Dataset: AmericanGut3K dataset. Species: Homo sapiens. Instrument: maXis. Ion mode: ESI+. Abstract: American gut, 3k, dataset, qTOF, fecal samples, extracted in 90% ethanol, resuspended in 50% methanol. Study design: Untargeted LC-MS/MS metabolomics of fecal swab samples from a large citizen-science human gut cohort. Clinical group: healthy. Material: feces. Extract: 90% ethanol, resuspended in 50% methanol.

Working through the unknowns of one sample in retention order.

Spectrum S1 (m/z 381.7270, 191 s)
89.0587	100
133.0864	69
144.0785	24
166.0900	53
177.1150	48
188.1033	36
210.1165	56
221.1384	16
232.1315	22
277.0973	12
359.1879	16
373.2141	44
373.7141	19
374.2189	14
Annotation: Low-mass fragments fit 133.0864 C6H13O3+, 89.0587 C4H9O2+. Possible markers: 133.0864 (polyethylene glycol unit), 89.0587 (polyethylene glycol unit).

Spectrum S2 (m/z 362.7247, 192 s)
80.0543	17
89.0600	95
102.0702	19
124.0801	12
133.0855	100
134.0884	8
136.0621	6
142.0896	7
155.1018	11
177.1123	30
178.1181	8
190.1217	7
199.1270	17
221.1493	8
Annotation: Low-mass fragments fit 89.0600 C4H9O2+. Possible markers: 89.0600 (polyethylene glycol unit).

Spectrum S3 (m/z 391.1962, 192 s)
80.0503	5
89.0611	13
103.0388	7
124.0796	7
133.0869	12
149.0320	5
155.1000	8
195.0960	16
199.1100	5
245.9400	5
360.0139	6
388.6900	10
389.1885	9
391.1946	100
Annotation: Low-mass fragments fit 103.0388 C4H7O3+, 80.0503 C5H6N+.

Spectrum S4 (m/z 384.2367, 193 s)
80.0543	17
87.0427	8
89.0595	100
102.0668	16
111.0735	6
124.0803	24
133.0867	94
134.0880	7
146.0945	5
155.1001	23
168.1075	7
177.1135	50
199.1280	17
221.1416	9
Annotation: Ion C20H34NO6+, likely [M+H]+ of C20H33NO6; structure open. A better scan would help confirm this. Confidence 0.73.
Peaks: 177.1135 = C11H15NO+•; 133.0867 = C6H13O3+; 89.0595 = C4H9O2+

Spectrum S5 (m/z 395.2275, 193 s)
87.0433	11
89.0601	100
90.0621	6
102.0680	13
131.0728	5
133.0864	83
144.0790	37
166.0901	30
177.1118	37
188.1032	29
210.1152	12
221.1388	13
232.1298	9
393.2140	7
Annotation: Tentative composition C18H35O9+. Another ion of the same compound would help confirm this. Confidence 0.53.
Peaks: 221.1388 = C10H21O5+; 177.1118 = C8H17O4+; 133.0864 = C6H13O3+; 89.0601 = C4H9O2+; 87.0433 = C4H7O2+

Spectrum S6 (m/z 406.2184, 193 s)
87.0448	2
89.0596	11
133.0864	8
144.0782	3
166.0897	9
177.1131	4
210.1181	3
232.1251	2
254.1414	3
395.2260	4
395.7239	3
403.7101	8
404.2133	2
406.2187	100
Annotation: Likely magnesium adduct ion: MgC16H35N4O4Cl+. Confidence 0.51.

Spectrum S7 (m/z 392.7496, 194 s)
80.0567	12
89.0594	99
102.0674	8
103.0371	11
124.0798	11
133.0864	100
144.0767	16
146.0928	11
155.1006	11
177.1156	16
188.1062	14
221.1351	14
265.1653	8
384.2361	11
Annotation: Low-mass fragments fit 133.0864 C6H13O3+, 89.0594 C4H9O2+. Possible markers: 133.0864 (polyethylene glycol unit), 89.0594 (polyethylene glycol unit).

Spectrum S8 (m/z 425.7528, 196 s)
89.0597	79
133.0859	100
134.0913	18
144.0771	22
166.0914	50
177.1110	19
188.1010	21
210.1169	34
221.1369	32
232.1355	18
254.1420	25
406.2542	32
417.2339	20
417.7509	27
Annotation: Low-mass fragments fit 133.0859 C6H13O3+, 89.0597 C4H9O2+. Possible markers: 133.0859 (polyethylene glycol unit), 89.0597 (polyethylene glycol unit).

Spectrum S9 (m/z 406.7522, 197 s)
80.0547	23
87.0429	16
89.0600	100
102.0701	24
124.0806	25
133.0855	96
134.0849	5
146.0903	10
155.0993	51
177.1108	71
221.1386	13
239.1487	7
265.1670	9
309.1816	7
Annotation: Low-mass fragments fit 89.0600 C4H9O2+, 87.0429 C4H7O2+. Possible markers: 89.0600 (polyethylene glycol unit).

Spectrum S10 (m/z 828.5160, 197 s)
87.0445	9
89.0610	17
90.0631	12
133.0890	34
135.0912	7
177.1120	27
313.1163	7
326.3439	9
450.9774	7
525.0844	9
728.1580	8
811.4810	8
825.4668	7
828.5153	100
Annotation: Tentative composition C36H78NO19+.

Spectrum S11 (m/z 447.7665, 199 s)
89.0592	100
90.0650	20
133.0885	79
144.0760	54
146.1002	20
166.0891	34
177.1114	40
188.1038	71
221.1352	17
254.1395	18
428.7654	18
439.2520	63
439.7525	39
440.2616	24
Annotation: Low-mass fragments fit 144.0760 C5H10N3O2+, 89.0592 C4H9O2+. Possible markers: 89.0592 (polyethylene glycol unit).

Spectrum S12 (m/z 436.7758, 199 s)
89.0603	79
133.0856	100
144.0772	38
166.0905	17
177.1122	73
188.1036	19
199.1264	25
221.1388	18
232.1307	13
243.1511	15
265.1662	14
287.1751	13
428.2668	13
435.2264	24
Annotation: Low-mass fragments fit 89.0603 C4H9O2+. Possible markers: 89.0603 (polyethylene glycol unit).

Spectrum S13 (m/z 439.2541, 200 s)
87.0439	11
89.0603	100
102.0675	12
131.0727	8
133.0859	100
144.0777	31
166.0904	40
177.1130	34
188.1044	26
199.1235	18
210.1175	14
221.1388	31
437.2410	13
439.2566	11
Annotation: Low-mass fragments fit 133.0859 C6H13O3+, 89.0603 C4H9O2+, 87.0439 C4H7O2+. Possible markers: 133.0859 (polyethylene glycol unit), 89.0603 (polyethylene glycol unit).

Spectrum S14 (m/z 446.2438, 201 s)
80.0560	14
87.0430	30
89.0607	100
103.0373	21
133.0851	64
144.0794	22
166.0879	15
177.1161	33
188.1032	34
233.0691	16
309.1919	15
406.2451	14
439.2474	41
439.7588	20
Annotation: Likely magnesium adduct ion: MgC14H38N4O10+. Confidence 0.69.

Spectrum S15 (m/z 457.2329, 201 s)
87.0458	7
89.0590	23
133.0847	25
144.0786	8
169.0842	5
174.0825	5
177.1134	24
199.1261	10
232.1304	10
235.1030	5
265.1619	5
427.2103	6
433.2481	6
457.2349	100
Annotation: Low-mass fragments fit 89.0590 C4H9O2+. Possible markers: 89.0590 (polyethylene glycol unit).

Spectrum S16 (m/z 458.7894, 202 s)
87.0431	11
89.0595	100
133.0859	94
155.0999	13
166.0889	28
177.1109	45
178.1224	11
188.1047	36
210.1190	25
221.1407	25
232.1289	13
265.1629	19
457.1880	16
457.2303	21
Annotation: Low-mass fragments fit 133.0859 C6H13O3+, 89.0595 C4H9O2+, 87.0431 C4H7O2+. Possible markers: 133.0859 (polyethylene glycol unit), 89.0595 (polyethylene glycol unit).

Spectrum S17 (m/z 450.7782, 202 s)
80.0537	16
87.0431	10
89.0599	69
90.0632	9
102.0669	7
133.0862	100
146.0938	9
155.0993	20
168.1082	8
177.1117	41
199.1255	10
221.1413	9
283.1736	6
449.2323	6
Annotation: Low-mass fragments fit 133.0862 C6H13O3+, 89.0599 C4H9O2+, 87.0431 C4H7O2+. Possible markers: 133.0862 (polyethylene glycol unit), 89.0599 (polyethylene glycol unit).

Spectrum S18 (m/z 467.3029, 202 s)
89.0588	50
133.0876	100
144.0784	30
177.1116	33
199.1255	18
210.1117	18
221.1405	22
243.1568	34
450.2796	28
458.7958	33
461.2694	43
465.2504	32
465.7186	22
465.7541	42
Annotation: Tentative composition C26H43O7+. A better scan would help confirm this. Some main peaks are unassigned, so the spectrum may be mixed.

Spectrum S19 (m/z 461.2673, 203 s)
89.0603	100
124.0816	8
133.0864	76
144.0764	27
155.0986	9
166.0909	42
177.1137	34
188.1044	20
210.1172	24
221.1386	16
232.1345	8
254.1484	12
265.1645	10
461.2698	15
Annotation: Low-mass fragments fit 133.0864 C6H13O3+, 89.0603 C4H9O2+. Possible markers: 133.0864 (polyethylene glycol unit), 89.0603 (polyethylene glycol unit).

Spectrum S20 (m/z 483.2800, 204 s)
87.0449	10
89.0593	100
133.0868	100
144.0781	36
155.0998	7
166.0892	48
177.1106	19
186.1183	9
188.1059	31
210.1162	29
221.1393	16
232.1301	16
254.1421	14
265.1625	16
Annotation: Low-mass fragments fit 89.0593 C4H9O2+, 87.0449 C4H7O2+. Possible markers: 89.0593 (polyethylene glycol unit).

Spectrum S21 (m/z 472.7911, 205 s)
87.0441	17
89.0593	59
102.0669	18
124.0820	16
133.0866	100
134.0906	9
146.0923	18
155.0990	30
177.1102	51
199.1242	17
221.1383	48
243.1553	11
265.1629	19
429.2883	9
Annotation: Low-mass fragments fit 133.0866 C6H13O3+, 89.0593 C4H9O2+, 87.0441 C4H7O2+. Possible markers: 133.0866 (polyethylene glycol unit), 89.0593 (polyethylene glycol unit).

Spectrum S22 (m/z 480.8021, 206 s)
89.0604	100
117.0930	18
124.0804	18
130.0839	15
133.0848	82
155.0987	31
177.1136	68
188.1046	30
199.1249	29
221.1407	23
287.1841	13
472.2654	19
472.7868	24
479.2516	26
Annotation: Low-mass fragments fit 89.0604 C4H9O2+. Possible markers: 89.0604 (polyethylene glycol unit).

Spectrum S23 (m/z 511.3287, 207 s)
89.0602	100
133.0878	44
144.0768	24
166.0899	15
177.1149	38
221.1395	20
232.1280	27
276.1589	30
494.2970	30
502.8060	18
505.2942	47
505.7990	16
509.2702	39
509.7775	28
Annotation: Tentative composition C28H47O8+. A better scan would help confirm this. Some main peaks are unassigned, so the spectrum may be mixed.

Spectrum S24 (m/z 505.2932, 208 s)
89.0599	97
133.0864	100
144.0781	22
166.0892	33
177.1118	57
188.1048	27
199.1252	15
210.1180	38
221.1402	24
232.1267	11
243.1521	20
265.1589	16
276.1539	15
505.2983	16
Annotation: Low-mass fragments fit 133.0864 C6H13O3+, 89.0599 C4H9O2+. Possible markers: 133.0864 (polyethylene glycol unit), 89.0599 (polyethylene glycol unit).

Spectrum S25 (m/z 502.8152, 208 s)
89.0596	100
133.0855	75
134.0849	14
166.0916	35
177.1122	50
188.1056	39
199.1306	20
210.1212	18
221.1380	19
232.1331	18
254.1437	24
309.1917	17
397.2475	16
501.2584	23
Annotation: Low-mass fragments fit 89.0596 C4H9O2+. Possible markers: 89.0596 (polyethylene glycol unit).

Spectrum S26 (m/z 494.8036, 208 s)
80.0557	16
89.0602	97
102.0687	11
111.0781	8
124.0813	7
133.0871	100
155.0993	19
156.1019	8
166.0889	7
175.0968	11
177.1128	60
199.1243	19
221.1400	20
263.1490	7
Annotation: Low-mass fragments fit 89.0602 C4H9O2+. Possible markers: 89.0602 (polyethylene glycol unit).

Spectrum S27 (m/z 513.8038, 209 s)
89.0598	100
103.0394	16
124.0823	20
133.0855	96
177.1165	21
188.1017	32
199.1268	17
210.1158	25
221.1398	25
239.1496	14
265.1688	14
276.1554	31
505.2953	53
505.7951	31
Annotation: Low-mass fragments fit 103.0394 C4H7O3+, 89.0598 C4H9O2+. Possible markers: 89.0598 (polyethylene glycol unit).

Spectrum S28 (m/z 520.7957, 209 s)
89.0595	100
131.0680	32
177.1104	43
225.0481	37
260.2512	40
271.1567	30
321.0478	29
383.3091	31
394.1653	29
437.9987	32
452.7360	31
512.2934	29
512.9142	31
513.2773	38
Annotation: Low-mass fragments fit 89.0595 C4H9O2+. Possible markers: 89.0595 (polyethylene glycol unit).

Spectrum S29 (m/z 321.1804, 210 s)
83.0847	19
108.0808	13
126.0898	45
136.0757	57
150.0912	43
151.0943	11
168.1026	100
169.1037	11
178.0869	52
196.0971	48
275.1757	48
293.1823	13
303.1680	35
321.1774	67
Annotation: Mass differences fit H2O to 303.1680, CH2O2 to 275.1757. Low-mass fragments fit 168.1026 C9H14NO2+, 136.0757 C8H10NO+, 108.0808 C7H10N+, 83.0847 C6H11+. Possible markers: 136.0757 (tyrosine immonium).
